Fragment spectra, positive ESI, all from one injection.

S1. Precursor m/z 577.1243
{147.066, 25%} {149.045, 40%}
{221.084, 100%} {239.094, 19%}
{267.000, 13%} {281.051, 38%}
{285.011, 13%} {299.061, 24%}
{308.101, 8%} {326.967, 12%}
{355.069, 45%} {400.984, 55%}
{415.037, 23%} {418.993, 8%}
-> Small ions: 149.045 C5H9O5+, 147.066 C6H11O4+. tR 1226 s.

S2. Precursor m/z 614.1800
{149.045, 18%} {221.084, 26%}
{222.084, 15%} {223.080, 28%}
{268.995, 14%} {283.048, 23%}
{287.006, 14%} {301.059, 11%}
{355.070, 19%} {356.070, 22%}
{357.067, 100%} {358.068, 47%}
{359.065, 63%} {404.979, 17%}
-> Small ions: 149.045 C5H9O5+. tR 1235 s.

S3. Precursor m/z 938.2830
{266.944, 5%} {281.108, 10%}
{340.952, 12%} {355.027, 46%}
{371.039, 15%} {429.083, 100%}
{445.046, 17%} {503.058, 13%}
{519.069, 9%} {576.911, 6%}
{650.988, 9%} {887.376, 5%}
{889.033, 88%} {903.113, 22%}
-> Reads as siloxane background ion. A better scan would help confirm this. tR 1228 s.

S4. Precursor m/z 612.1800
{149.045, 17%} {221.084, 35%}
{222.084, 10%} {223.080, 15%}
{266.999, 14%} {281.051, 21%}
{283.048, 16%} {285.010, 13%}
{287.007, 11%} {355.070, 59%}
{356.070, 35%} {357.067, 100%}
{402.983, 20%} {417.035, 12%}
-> Small ions: 149.045 C5H9O5+. tR 1233 s.

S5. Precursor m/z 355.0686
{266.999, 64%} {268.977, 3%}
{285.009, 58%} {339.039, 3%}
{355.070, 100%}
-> Reads as siloxane background ion. tR 1236 s.

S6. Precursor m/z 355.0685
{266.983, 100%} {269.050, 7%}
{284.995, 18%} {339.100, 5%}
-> Reads as siloxane background ion. A better scan would help confirm this. tR 1226 s.

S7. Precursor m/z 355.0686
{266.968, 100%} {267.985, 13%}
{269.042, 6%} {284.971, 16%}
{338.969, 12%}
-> Reads as inorganic or metal-containing ion. tR 1236 s.

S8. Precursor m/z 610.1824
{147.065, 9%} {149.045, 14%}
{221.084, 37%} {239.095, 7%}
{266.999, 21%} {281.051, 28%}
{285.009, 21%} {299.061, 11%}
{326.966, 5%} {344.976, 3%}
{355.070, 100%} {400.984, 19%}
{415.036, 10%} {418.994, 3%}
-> Small ions: 149.045 C5H9O5+, 147.065 C6H11O4+. tR 1240 s.

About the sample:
Sample origin: Homo sapiens
MS platform: LTQ Velos ETD
Sample metadata: material: cerebrospinal fluid; method: LC-MS/MS lipidomics, positive mode; clinical group: reference population, no known metabolic disease
Project: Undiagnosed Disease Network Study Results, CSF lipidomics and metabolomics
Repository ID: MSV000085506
